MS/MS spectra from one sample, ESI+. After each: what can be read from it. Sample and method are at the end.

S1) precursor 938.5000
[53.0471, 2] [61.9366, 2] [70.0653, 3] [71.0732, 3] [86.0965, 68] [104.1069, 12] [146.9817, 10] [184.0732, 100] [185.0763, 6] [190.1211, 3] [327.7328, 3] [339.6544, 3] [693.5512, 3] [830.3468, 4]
Low-mass fragments fit 104.1069 C5H14NO+, 86.0965 C5H12N+. No formula scored well. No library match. Elutes at 6.5 min.

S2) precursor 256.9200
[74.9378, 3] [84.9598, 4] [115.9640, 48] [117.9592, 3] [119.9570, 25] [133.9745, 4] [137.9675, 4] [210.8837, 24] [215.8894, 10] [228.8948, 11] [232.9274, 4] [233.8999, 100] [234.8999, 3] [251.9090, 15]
Reads as inorganic or metal-containing ion. Elutes at 11.9 min.

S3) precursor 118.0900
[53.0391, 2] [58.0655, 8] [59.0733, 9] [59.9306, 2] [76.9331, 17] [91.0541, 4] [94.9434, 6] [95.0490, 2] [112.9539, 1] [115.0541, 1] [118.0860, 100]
No formula scored well. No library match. Elutes at 7.5 min.

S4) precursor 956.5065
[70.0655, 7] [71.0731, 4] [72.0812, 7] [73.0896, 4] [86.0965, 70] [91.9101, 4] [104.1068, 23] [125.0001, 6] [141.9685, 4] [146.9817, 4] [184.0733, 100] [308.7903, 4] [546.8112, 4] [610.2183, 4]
Low-mass fragments fit 104.1068 C5H14NO+, 86.0965 C5H12N+, 72.0812 C4H10N+, 70.0655 C4H8N+. No formula scored well. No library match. Elutes at 6.3 min.

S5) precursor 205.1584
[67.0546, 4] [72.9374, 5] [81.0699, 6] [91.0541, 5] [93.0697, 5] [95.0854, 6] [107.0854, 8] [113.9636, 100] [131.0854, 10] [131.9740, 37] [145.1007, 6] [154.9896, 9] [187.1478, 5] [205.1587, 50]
The ion is C14H21O+. Some main peaks are unassigned, so the spectrum may be mixed. Elutes at 7.8 min.

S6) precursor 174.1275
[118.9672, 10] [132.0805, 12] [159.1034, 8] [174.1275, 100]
C12H16N+; most likely C12H15N as [M+H]+. No structure assigned. Elutes at 11.3 min.
Peak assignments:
- m/z 132.0805 C9H10N+ (C3H6 lost)
- m/z 159.1034 C11H13N+•
- m/z 174.1275 precursor
Structure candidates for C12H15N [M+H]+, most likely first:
- 2,2,4-Trimethyl-1,2-dihydroquinoline, CC1=CC(C)(C)Nc2ccccc21 0.32
- other 0.68

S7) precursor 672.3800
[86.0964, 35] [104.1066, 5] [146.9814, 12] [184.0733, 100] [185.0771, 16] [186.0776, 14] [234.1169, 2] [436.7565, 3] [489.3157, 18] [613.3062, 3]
Ion formula probably C32H60NNaO10P+. A better scan would help confirm this. Elutes at 6.5 min.
Peak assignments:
- m/z 86.0964 C5H12N+
- m/z 104.1066 C5H14NO+
- m/z 146.9814 C2H5NaO4P+

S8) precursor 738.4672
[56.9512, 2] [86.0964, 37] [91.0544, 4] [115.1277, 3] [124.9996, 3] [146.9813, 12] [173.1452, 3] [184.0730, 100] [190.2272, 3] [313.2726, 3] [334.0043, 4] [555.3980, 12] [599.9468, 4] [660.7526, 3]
Low-mass fragments fit 86.0964 C5H12N+. Ranked ion formulas (unconfirmed): C38H70NNaO9P+ (score 0.20, explains 73%). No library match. Elutes at 7.9 min.

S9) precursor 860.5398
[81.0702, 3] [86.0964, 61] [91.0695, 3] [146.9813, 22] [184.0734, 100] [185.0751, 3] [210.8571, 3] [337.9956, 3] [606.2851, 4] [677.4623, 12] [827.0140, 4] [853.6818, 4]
Ion formula probably C46H80NNaO10P+. Another ion of the same compound would help confirm this. Elutes at 8.4 min.
Peak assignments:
- m/z 86.0964 C5H12N+
- m/z 146.9813 C2H5NaO4P+

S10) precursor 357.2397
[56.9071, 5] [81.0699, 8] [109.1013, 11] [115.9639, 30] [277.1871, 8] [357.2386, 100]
Low-mass fragments fit 109.1013 C8H13+, 81.0699 C6H9+. No formula scored well. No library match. Elutes at 8.0 min.

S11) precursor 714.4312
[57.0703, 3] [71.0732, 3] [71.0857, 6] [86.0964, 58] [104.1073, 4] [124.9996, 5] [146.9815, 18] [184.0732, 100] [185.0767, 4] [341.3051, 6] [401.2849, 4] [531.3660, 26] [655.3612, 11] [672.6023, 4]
Low-mass fragments fit 86.0964 C5H12N+, 71.0857 C5H11+. No formula scored well. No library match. Elutes at 7.2 min.

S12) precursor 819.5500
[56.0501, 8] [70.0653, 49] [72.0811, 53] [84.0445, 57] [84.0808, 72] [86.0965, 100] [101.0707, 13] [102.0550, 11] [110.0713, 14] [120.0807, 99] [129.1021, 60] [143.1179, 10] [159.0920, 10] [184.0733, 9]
Low-mass fragments fit 159.0920 C10H11N2+, 143.1179 C7H15N2O+, 129.1021 C6H13N2O+, 120.0807 C8H10N+, 110.0713 C5H8N3+, 102.0550 C4H8NO2+, 101.0707 C4H9N2O+, 86.0965 C5H12N+, 84.0808 C5H10N+, 84.0445 C4H6NO+, 72.0811 C4H10N+, 70.0653 C4H8N+. No formula scored well. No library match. Elutes at 11.9 min.

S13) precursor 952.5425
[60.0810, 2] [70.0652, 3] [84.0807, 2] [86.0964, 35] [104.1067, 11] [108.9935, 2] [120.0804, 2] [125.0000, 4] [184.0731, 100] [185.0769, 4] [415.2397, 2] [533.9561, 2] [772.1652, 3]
Low-mass fragments fit 104.1067 C5H14NO+, 86.0964 C5H12N+. No formula scored well. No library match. Elutes at 6.2 min.

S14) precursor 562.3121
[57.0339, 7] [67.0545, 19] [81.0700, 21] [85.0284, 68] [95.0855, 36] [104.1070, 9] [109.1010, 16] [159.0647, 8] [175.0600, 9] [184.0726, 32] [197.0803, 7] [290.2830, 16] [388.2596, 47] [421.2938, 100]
Mass differences fit C2H8NO4P to 421.2938. Low-mass fragments fit 109.1010 C8H13+, 104.1070 C5H14NO+, 95.0855 C7H11+, 85.0284 C4H5O2+, 81.0700 C6H9+, 67.0545 C5H7+, 57.0339 C3H5O+. Ranked ion formulas (unconfirmed): C27H49NO9P+ (score 0.42, explains 97%); C29H44N3O8+ (score 0.09, explains 97%). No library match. Elutes at 6.3 min.

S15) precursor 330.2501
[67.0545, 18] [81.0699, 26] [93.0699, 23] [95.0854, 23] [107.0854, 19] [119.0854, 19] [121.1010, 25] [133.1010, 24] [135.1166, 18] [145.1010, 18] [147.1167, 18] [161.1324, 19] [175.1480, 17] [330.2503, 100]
The ion is C22H33O2+. What was isolated is the M+1 isotope of that ion. Elutes at 7.7 min.

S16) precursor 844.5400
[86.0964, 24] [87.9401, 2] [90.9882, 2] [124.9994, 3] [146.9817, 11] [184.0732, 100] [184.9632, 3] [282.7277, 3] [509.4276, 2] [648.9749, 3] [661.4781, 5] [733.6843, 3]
Ion formula probably C46H80NNaO9P+. Elutes at 8.8 min.
Peak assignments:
- m/z 86.0964 C5H12N+
- m/z 146.9817 C2H5NaO4P+

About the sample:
Organism or sample type: Mus musculus
MS platform: Q Exactive
Study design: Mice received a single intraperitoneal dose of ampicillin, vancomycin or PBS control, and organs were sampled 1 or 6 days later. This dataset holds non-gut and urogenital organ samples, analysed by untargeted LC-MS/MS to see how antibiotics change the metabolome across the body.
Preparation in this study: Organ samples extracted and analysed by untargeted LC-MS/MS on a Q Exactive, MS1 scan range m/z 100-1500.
Run details: sex: female; material: heart
Data set: ABX 3D Mouse Plates 22-28
